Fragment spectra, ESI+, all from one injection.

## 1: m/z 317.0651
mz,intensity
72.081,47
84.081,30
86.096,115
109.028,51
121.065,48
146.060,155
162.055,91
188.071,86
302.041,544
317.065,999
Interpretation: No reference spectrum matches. No confident formula. By mass alone: 121.065 C8H9O+, 109.028 C6H5O2+, 86.096 C5H12N+, 84.081 C5H10N+, 72.081 C4H10N+. Eluted at 2.9 min.

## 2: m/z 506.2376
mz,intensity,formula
70.065,90,C4H8N+
86.096,122,C5H12N+
147.044,78,C9H7O2+
175.039,70,C10H7O3+
230.138,111,C11H20NO4+
251.091,999,C13H15O5+
257.080,110,C15H13O4+
263.175,206,
291.169,76,
422.264,93,
Interpretation: Ion formula probably C26H36NO9+. Eluted at 2.9 min.

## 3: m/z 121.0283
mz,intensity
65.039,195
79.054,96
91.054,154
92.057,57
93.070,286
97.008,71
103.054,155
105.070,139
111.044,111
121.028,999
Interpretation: The ion is C7H5O2+. Possibly formed in the source. Eluted at 3.0 min.

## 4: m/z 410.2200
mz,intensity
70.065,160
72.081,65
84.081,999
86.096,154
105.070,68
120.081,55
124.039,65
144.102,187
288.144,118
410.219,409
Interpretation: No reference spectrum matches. Tentative formulas, best first: C18H36NO7S+ (score 0.53, explains 90%). Assuming C18H36NO7S+: fragments: 288.144 C13H22NO6+, 105.070 C8H9+. Eluted at 3.0 min.

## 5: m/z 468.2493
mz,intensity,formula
72.081,386,C4H10N+
145.028,332,C9H5O2+
147.044,501,C9H7O2+
177.054,999,C10H9O3+
191.081,459,C10H11N2O2+
204.102,912,C12H14NO2+
234.112,354,C13H16NO3+
292.201,639,C16H26N3O2+
322.212,308,C17H28N3O3+
468.250,431,precursor
Interpretation: Tentatively COc1cc(C=CC(=O)NCCCCNCCCNC(=O)C=Cc2ccc(O)cc2)ccc1O or a related isomer (C26H33N3O5, [M+H]+). Eluted at 3.0 min.
Chance of each structure for C26H33N3O5 [M+H]+: COc1cc(C=CC(=O)N(CCCCN)CCCNC(=O)C=Cc2ccc(O)cc2)ccc1O 0.08 | COc1cc(C=CC(=O)NCCCNCCCCNC(=O)C=Cc2ccc(O)cc2)ccc1O 0.06 | COc1cc(C=CC(=O)NCCCCNCCCNC(=O)C=Cc2ccc(O)cc2)ccc1O 0.06 | COc1cc(C=CC(=O)NCCCN(CCCCN)C(=O)C=Cc2ccc(O)cc2)ccc1O 0.03 | other 0.77

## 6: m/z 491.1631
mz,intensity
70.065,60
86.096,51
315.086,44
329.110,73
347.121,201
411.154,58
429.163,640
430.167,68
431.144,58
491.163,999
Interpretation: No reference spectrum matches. No confident formula. Neutral losses: C6H10O5 to 329.110. By mass alone: 86.096 C5H12N+, 70.065 C4H8N+. Eluted at 3.0 min.

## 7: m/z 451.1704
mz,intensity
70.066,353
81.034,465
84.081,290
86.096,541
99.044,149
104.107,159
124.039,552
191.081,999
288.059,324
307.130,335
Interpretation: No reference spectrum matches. Tentative formulas, best first: C21H27N2O9+ (score 0.71, explains 100%). If right, neutral C21H26N2O9, [M+H]+. Assuming C21H27N2O9+: main product ions: 307.130 C15H19N2O5+, 191.081 C10H11N2O2+, 124.039 C6H6NO2+, 104.107 C5H14NO+, 99.044 C5H7O2+, 86.096 C5H12N+, 84.081 C5H10N+, 81.034 C5H5O+, 70.066 C4H8N+. Eluted at 3.0 min.

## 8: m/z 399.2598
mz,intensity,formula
70.065,483,C4H8N+
84.081,75,C5H10N+
86.096,999,C5H12N+
112.087,130,C5H10N3+
116.071,506,C5H10NO2+
143.118,428,C7H15N2O+
171.113,298,C8H15N2O2+
229.154,204,C11H21N2O3+
284.196,78,C14H26N3O3+
Interpretation: Tentatively Ile-Gly-Leu-Pro, CCC(C)C(N)C(=O)NCC(=O)NC(CC(C)C)C(=O)N1CCCC1C(=O)O or a related isomer (C19H34N4O5, [M+H]+). Eluted at 3.1 min.

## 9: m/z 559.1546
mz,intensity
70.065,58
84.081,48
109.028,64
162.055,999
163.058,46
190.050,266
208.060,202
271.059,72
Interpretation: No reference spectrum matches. Tentative formulas, best first: C26H27N2O12+ (score 0.27, explains 92%). By mass alone: 109.028 C6H5O2+, 70.065 C4H8N+. Eluted at 3.1 min.

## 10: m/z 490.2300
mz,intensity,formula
70.065,186,C4H8N+
72.081,125,C4H10N+
84.081,306,C5H10N+
86.096,267,C5H12N+
121.028,693,C7H5O2+
144.101,134,C7H14NO2+
162.055,316,C9H8NO2+
208.060,217,C10H10NO4+
265.070,69,
490.231,999,precursor
Interpretation: Tentatively COc1cc(C=CC(=O)NCCCCN(CCCN)C(=O)C=Cc2ccc(O)cc2)ccc1O or a related isomer (C26H33N3O5, [M+Na]+). Another ion of the same compound would help confirm this. Eluted at 3.1 min.

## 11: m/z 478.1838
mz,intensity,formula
84.044,80,C4H6NO+
197.083,65,
200.070,73,
228.048,585,C13H10NOS+
229.032,379,C13H9O2S+
230.063,248,C13H12NOS+
246.058,180,C13H12NO2S+
331.074,999,C16H15N2O4S+
332.078,97,
403.096,82,
Interpretation: Likely formula C19H31N3O9S ([M+H]+, ion C19H32N3O9S+). Class: Carboxylic acids and derivatives. Eluted at 3.1 min.
Chance of each structure for C19H31N3O9S [M+H]+: CCCCCC(=O)CC(SCC(NC(=O)CCC(N)C(=O)O)C(=O)NCC(=O)O)C(=O)O (in silico) 0.06 | CCCCCC(=O)C(CC(=O)O)SCC(NC(=O)CCC(N)C(=O)O)C(=O)NCC(=O)O (in silico) 0.04 | other 0.90

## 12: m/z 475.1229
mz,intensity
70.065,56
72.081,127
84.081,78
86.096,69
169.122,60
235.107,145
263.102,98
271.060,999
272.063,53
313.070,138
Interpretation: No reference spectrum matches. No confident formula. Neutral losses: C6H10O5 to 313.070. By mass alone: 86.096 C5H12N+, 84.081 C5H10N+, 72.081 C4H10N+, 70.065 C4H8N+. Eluted at 3.1 min.

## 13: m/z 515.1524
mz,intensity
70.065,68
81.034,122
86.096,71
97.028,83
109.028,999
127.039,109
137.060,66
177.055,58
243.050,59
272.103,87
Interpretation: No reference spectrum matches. No confident formula. By mass alone: 127.039 C6H7O3+, 109.028 C6H5O2+, 97.028 C5H5O2+, 86.096 C5H12N+, 81.034 C5H5O+, 70.065 C4H8N+. Eluted at 3.2 min.

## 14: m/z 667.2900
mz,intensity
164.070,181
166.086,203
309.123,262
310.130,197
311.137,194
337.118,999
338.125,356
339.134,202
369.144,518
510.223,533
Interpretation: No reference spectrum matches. No confident formula. Eluted at 3.2 min.

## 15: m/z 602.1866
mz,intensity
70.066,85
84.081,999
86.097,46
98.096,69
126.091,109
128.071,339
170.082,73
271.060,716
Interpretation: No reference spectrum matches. No confident formula. By mass alone: 170.082 C8H12NO3+, 128.071 C6H10NO2+, 126.091 C7H12NO+, 98.096 C6H12N+, 84.081 C5H10N+, 70.066 C4H8N+. Eluted at 3.2 min.

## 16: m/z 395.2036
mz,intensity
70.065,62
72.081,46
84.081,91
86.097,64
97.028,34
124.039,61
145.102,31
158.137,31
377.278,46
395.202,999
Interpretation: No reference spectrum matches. No confident formula. By mass alone: 145.102 C11H13+, 124.039 C6H6NO2+, 97.028 C5H5O2+, 86.097 C5H12N+, 84.081 C5H10N+, 72.081 C4H10N+, 70.065 C4H8N+. Eluted at 3.3 min.

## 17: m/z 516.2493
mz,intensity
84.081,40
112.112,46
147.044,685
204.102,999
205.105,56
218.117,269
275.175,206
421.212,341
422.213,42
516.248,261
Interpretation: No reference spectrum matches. Tentative formulas, best first: C25H39N3NaO5S+ (score 0.15, explains 100%); C30H34N3O5+ (score 0.10, explains 94%). Eluted at 3.3 min.

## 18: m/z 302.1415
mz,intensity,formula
177.055,41,
182.117,47,C10H16NO2+
192.139,65,C12H18NO+
231.065,46,
238.144,999,C13H20NO3+ (CH4OS lost)
239.147,59,
Interpretation: Ion formula probably C14H24NO4S+. Another ion of the same compound would help confirm this. Eluted at 3.3 min.

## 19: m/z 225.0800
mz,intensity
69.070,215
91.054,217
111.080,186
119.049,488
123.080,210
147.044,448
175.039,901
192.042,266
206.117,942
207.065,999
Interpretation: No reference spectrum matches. No confident formula. By mass alone: 123.080 C8H11O+, 111.080 C7H11O+, 91.054 C7H7+, 69.070 C5H9+. Eluted at 3.3 min.

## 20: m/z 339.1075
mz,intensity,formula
81.034,61,C5H5O+
86.096,85,
137.059,70,C8H9O2+
145.028,256,C9H5O2+
177.054,999,C10H9O3+
321.096,44,C16H17O7+ (H2O lost)
Interpretation: Tentatively HY-N2723, COc1cc(C=CC(=O)OCC2OC(O)C(O)C(O)C2O)ccc1O or a related isomer (C16H20O9, [M+H-H2O]+). Class: Cinnamic acids and derivatives. Eluted at 3.3 min.
Chance of each structure for C16H20O9 [M+H-H2O]+: HY-N2723, COc1cc(C=CC(=O)OCC2OC(O)C(O)C(O)C2O)ccc1O 0.19 | Feruloyl Hexoside, COc1cc(C=CC(=O)OC2OC(CO)C(O)C(O)C2O)ccc1O 0.14 | other 0.67

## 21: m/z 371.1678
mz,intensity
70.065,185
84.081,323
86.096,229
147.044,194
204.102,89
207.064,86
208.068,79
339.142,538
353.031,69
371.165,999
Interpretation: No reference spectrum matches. No confident formula. Neutral losses: CH4O to 339.142. By mass alone: 86.096 C5H12N+, 84.081 C5H10N+, 70.065 C4H8N+. Eluted at 3.4 min.

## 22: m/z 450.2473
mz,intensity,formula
67.054,78,C5H7+
69.070,122,C5H9+
79.054,85,C6H7+
81.070,128,C6H9+
93.070,94,C7H9+
107.085,71,C8H11+
109.065,104,C7H9O+
121.101,91,C9H13+
124.039,999,C6H6NO2+
450.248,390,precursor
Interpretation: Ion formula probably C24H36NO7+. Eluted at 3.4 min.

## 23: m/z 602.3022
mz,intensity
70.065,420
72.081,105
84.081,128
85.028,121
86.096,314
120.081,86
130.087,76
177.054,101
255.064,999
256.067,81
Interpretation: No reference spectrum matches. No confident formula. By mass alone: 130.087 C6H12NO2+, 120.081 C8H10N+, 86.096 C5H12N+, 85.028 C4H5O2+, 84.081 C5H10N+, 72.081 C4H10N+, 70.065 C4H8N+. Eluted at 3.4 min.

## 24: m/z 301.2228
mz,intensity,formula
70.065,262,C4H8N+
84.081,263,C5H10N+
99.044,190,C5H7O2+
158.093,401,C6H12N3O2+
175.119,209,C6H15N4O2+
175.144,223,C8H19N2O2+
241.143,770,
255.111,274,
286.047,926,
301.221,999,precursor
Interpretation: Likely formula C14H28N4O3 ([M+H]+, ion C14H29N4O3+). Class: Carboxylic acids and derivatives. Eluted at 3.4 min.

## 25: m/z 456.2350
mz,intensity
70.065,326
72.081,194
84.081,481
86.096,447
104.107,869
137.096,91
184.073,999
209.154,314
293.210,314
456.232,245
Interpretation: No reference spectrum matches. Tentative formulas, best first: C19H39NO9P+ (score 0.75, explains 97%); C24H35NNaO6+ (score 0.21, explains 97%). Assuming C19H39NO9P+: fragment formulas: 293.210 C18H29O3+, 209.154 C13H21O2+, 184.073 C5H15NO4P+, 137.096 C9H13O+, 104.107 C5H14NO+, 86.096 C5H12N+, 84.081 C5H10N+, 72.081 C4H10N+, 70.065 C4H8N+. Eluted at 3.4 min.

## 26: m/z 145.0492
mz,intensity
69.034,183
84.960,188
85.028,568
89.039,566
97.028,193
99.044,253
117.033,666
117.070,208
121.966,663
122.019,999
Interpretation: Ion formula probably C6H9O4+. This scan alone may not settle the call. Some main peaks are unassigned, so the spectrum may be mixed. Eluted at 3.5 min.

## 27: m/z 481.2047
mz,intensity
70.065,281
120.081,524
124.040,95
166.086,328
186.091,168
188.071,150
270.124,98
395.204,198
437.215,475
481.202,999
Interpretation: Likely metal adduct ion. Eluted at 3.5 min.

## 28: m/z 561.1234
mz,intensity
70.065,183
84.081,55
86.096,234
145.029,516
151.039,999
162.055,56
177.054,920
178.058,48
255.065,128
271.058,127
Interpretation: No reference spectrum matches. Tentative formulas, best first: C18H31N2O14P2+ (score 0.14, explains 93%). By mass alone: 86.096 C5H12N+, 84.081 C5H10N+, 70.065 C4H8N+. Eluted at 3.5 min.

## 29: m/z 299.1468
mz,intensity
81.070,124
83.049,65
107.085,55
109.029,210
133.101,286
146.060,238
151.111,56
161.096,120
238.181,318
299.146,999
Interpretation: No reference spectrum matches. No confident formula. By mass alone: 151.111 C10H15O+, 133.101 C10H13+, 107.085 C8H11+, 83.049 C5H7O+, 81.070 C6H9+. Eluted at 3.5 min.

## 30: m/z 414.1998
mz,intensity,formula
81.034,157,C5H5O+
109.028,898,C6H5O2+
127.039,999,C6H7O3+
157.101,163,C12H13+
181.049,400,C9H9O4+
253.195,480,C19H25+
254.198,136,
267.132,166,C11H20N2NaO4+
271.205,397,C19H27O+
414.200,175,precursor
Interpretation: Ion formula probably C20H29N3NaO5+. This scan alone may not settle the call. Eluted at 3.6 min.

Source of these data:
Source given for the study: C57BL/6N
Acquired on: Q Exactive
Study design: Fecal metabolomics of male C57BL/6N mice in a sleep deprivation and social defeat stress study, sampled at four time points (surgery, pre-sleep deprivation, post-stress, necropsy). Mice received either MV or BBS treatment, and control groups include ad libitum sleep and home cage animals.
Material: control food
Extract: methanol-water (1:1)
Latitude and longitude as deposited: 42.06 N, 87.67 W
Time: post stress
Method: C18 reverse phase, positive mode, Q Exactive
Data set: ONR Primary - Stool
